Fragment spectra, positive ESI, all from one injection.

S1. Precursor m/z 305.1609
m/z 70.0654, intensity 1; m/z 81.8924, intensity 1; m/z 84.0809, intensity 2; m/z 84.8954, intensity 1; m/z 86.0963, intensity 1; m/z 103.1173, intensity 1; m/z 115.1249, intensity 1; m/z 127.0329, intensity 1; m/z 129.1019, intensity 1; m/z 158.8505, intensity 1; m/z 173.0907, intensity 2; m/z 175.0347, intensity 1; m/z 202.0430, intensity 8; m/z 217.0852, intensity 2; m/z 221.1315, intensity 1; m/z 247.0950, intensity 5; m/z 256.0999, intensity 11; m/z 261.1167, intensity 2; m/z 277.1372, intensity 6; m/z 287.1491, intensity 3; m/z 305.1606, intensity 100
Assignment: Losses from the precursor: H2O to 287.1491. By mass alone: 129.1019 C6H13N2O+, 86.0963 C5H12N+, 84.0809 C5H10N+, 70.0654 C4H8N+. RT = 1.3 min

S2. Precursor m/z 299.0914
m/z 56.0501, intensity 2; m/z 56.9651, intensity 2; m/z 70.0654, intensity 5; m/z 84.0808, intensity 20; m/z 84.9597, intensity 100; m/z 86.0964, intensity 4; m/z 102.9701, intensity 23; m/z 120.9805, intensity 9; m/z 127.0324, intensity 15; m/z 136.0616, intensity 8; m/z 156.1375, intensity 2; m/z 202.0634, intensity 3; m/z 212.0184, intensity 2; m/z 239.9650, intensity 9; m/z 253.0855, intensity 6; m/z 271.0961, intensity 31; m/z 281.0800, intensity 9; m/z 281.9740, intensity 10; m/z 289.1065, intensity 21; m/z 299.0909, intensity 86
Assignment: Probably not a sample metabolite as such: calcium adduct ion, CaC11H19N2O5+. (p = 0.66). RT = 1.4 min

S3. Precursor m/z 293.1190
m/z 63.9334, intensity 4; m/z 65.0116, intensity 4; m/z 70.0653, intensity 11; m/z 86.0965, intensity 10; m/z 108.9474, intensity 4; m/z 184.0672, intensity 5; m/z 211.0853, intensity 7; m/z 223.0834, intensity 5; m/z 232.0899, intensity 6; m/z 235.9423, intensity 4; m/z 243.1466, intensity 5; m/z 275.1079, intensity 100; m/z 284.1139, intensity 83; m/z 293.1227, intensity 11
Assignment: Losses from the precursor: H2O to 275.1079. By mass alone: 86.0965 C5H12N+, 70.0653 C4H8N+. RT = 1.5 min

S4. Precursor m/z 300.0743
m/z 57.0027, intensity 2; m/z 70.0650, intensity 4, ann C4H8N+; m/z 86.0964, intensity 12, ann C5H12N+; m/z 116.0703, intensity 7, ann C5H10NO2+ (C8H5KN2O lost); m/z 123.8927, intensity 2; m/z 127.0319, intensity 3; m/z 172.0964, intensity 4; m/z 173.1829, intensity 2; m/z 196.0269, intensity 3, ann C9H7KN3+ (C4H8O3 lost); m/z 264.0526, intensity 2, ann C13H11KN3O+ (2 H2O lost); m/z 282.0637, intensity 21, ann C13H13KN3O2+ (H2O lost); m/z 300.0739, intensity 100, ann C13H15KN3O3+ (precursor)
Assignment: [M+K]+ of C13H15N3O3; a weak lead is Glycyl-tryptophan, NCC(=O)NC(Cc1c[nH]c2ccccc12)C(=O)O or something close to it. Class: Carboxylic acids and derivatives. Another ion of the same compound would help confirm this. (p = 0.57). RT = 1.7 min

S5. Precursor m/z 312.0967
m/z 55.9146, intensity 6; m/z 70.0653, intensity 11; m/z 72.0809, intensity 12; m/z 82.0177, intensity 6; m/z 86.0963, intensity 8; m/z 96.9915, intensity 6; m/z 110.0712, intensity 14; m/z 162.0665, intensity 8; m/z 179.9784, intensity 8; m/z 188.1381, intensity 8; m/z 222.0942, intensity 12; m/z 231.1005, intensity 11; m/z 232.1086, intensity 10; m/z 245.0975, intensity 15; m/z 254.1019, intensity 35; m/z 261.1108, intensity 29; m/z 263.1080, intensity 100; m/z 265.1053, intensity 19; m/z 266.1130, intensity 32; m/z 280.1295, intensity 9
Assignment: By mass alone: 110.0712 C5H8N3+, 86.0963 C5H12N+, 72.0809 C4H10N+, 70.0653 C4H8N+. RT = 1.8 min

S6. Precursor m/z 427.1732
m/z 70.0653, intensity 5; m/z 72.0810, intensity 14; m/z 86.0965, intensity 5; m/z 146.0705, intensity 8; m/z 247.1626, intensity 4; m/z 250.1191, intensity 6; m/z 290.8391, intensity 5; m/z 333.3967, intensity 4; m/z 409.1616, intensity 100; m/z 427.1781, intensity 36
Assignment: Losses from the precursor: H2O to 409.1616. By mass alone: 146.0705 C8H8N3+, 86.0965 C5H12N+, 72.0810 C4H10N+, 70.0653 C4H8N+. Formula candidates: C20H23N6O5+ (score 0.09, explains 86%). RT = 1.9 min

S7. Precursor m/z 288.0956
m/z 60.0561, intensity 2; m/z 70.0654, intensity 12, ann C4H8N+; m/z 71.0493, intensity 1, ann C4H7O+; m/z 72.0810, intensity 1, ann C4H10N+; m/z 84.0807, intensity 1, ann C5H10N+; m/z 86.0965, intensity 3, ann C5H12N+; m/z 109.1010, intensity 1, ann C8H13+ (C4H2N3NaO4 lost); m/z 112.0870, intensity 2, ann C5H10N3+ (C7H5NaO4 lost); m/z 115.0866, intensity 1, ann C5H11N2O+ (C7H4NNaO3 lost); m/z 116.0706, intensity 1, ann C5H10NO2+ (C7H5N2NaO2 lost); m/z 127.1115, intensity 3; m/z 129.1020, intensity 2, ann C6H13N2O+ (C6H2NNaO3 lost); m/z 143.1179, intensity 1; m/z 144.0653, intensity 2, ann C6H10NO3+ (C6H5N2NaO lost); m/z 157.1081, intensity 1; m/z 162.0760, intensity 4, ann C6H12NO4+ (C6H3N2Na lost); m/z 175.1190, intensity 3; m/z 228.1702, intensity 1; m/z 229.1547, intensity 2; m/z 254.1496, intensity 1; m/z 271.1761, intensity 4; m/z 288.0952, intensity 100, ann C12H15N3NaO4+ (precursor)
Assignment: Ion C12H15N3NaO4+, likely [M+Na]+ of C12H15N3O4; structure open. Another ion of the same compound would help confirm this. (p = 0.83). RT = 1.9 min

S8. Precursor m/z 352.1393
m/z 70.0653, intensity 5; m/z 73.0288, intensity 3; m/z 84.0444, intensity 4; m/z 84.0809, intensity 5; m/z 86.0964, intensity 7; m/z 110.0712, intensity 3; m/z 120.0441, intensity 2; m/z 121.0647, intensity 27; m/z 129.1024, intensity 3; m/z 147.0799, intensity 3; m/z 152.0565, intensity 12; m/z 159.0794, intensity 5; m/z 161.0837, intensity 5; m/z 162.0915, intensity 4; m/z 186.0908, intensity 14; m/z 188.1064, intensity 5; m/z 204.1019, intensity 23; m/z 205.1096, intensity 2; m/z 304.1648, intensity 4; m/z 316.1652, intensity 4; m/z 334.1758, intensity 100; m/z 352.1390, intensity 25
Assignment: By mass alone: 121.0647 C8H9O+, 86.0964 C5H12N+, 84.0809 C5H10N+. RT = 1.9 min

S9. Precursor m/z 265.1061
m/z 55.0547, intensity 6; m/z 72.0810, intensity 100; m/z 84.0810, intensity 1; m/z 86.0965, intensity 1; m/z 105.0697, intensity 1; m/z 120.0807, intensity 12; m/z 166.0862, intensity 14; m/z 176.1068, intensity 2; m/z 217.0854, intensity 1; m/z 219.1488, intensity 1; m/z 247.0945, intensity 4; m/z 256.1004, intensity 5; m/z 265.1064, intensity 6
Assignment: By mass alone: 120.0807 C8H10N+, 72.0810 C4H10N+, 55.0547 C4H7+. RT = 2.0 min

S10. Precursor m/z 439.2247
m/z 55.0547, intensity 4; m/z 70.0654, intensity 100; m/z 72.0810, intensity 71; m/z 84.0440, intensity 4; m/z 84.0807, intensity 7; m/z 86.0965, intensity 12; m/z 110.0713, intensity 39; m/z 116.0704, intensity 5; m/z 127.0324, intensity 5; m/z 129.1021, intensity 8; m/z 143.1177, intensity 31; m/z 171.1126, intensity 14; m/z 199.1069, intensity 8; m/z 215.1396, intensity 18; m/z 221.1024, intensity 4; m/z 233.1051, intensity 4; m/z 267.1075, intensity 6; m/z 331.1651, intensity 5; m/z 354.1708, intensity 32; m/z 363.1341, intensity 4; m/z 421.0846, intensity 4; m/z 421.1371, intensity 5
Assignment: By mass alone: 171.1126 C8H15N2O2+, 143.1177 C7H15N2O+, 129.1021 C6H13N2O+, 110.0713 C5H8N3+, 86.0965 C5H12N+, 84.0807 C5H10N+, 72.0810 C4H10N+, 70.0654 C4H8N+. RT = 2.1 min

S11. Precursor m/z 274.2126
m/z 56.0499, intensity 2; m/z 60.0561, intensity 2; m/z 70.0653, intensity 9, ann C4H8N+; m/z 72.0809, intensity 4, ann C4H10N+; m/z 83.0605, intensity 2; m/z 84.0445, intensity 2; m/z 84.0808, intensity 100, ann C5H10N+ (C8H18N2O3 lost); m/z 86.0965, intensity 7, ann C5H12N+ (C8H16N2O3 lost); m/z 101.1070, intensity 3; m/z 102.0913, intensity 2; m/z 112.0753, intensity 1; m/z 120.0803, intensity 2; m/z 129.1021, intensity 27, ann C6H13N2O+ (C7H15NO2 lost); m/z 146.1176, intensity 5, ann C7H16NO2+ (C6H12N2O lost); m/z 175.1188, intensity 7; m/z 197.1279, intensity 2; m/z 250.1192, intensity 3; m/z 251.1217, intensity 2; m/z 256.1662, intensity 3; m/z 257.1851, intensity 11, ann C13H25N2O3+ (NH3 lost); m/z 265.1066, intensity 1; m/z 274.2127, intensity 17, ann C13H28N3O3+ (precursor)
Assignment: [M+H]+ of C13H27N3O3; a weak lead is 6-amino-2-[[(2S)-2-aminoheptanoyl]amino]hexanoic acid, CCCCCC(N)C(=O)NC(CCCCN)C(=O)O or something close to it. Class: Carboxylic acids and derivatives. (p = 0.51). RT = 2.1 min

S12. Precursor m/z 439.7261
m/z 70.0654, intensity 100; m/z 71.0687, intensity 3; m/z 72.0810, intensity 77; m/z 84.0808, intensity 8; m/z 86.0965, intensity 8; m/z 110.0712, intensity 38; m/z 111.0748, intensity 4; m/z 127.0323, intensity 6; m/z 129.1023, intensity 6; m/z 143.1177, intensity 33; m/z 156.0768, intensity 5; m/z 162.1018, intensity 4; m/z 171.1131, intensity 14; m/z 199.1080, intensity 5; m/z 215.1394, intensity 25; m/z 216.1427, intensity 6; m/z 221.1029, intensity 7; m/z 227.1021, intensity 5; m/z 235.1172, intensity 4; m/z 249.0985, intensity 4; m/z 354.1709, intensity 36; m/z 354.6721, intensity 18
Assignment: By mass alone: 156.0768 C6H10N3O2+, 143.1177 C7H15N2O+, 129.1023 C6H13N2O+, 110.0712 C5H8N3+, 86.0965 C5H12N+, 84.0808 C5H10N+, 72.0810 C4H10N+, 70.0654 C4H8N+. RT = 2.1 min

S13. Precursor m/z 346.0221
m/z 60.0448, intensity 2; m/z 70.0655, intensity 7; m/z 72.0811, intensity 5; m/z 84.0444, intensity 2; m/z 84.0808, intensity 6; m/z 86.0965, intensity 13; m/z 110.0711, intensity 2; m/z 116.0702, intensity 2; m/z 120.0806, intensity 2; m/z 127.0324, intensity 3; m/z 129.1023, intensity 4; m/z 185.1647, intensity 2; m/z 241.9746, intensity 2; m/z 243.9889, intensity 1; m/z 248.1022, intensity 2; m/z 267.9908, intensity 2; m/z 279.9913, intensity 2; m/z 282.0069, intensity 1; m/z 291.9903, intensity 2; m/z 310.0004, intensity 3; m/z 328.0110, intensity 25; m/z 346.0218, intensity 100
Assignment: Losses from the precursor: H2O to 328.0110, 2 H2O to 310.0004. By mass alone: 129.1023 C6H13N2O+, 120.0806 C8H10N+, 116.0702 C5H10NO2+, 110.0711 C5H8N3+, 86.0965 C5H12N+, 84.0808 C5H10N+, 84.0444 C4H6NO+, 72.0811 C4H10N+, 70.0655 C4H8N+, 60.0448 C2H6NO+. Formula candidates: C12H12NO9S+ (score 0.35, explains 79%). RT = 2.2 min

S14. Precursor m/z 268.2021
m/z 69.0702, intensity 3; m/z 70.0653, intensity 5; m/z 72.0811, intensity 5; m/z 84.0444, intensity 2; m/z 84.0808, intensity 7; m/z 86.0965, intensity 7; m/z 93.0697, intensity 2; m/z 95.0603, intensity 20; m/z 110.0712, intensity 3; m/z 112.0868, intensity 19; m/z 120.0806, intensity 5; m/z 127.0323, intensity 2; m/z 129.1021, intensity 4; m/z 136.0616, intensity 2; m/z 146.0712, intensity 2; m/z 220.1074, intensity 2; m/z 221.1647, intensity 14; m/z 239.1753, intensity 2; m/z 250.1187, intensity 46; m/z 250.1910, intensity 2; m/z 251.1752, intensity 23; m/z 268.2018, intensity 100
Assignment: Losses from the precursor: NH3 to 251.1752. By mass alone: 129.1021 C6H13N2O+, 120.0806 C8H10N+, 112.0868 C5H10N3+, 110.0712 C5H8N3+, 95.0603 C5H7N2+, 86.0965 C5H12N+, 84.0808 C5H10N+, 84.0444 C4H6NO+, 72.0811 C4H10N+, 70.0653 C4H8N+, 69.0702 C5H9+. RT = 2.2 min

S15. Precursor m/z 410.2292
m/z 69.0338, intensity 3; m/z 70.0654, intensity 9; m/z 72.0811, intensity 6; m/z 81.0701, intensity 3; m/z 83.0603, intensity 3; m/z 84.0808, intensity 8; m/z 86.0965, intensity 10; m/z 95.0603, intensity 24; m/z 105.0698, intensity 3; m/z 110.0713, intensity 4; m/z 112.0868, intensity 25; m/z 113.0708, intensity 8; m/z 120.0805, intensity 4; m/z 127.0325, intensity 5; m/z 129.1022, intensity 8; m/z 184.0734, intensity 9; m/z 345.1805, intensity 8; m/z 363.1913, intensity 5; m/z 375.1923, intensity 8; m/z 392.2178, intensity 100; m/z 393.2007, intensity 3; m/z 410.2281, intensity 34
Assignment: Losses from the precursor: H2O to 392.2178. Formula candidates: C20H32N3O6+ (score 0.63, explains 96%); C21H28N7O2+ (score 0.12, explains 93%). If right, neutral C20H31N3O6, [M+H]+. If C20H32N3O6+: fragments: 392.2178 C20H30N3O5+, 375.1923 C20H27N2O5+, 363.1913 C19H27N2O5+, 345.1805 C19H25N2O4+, 129.1022 C6H13N2O+, 120.0805 C8H10N+, 113.0708 C5H9N2O+, 112.0868 C5H10N3+, 110.0713 C5H8N3+, 95.0603 C5H7N2+, 86.0965 C5H12N+, 84.0808 C5H10N+, 72.0811 C4H10N+, 70.0654 C4H8N+. RT = 2.3 min

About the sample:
Source given for the study: environmental samples
Acquired on: Q Exactive
Method: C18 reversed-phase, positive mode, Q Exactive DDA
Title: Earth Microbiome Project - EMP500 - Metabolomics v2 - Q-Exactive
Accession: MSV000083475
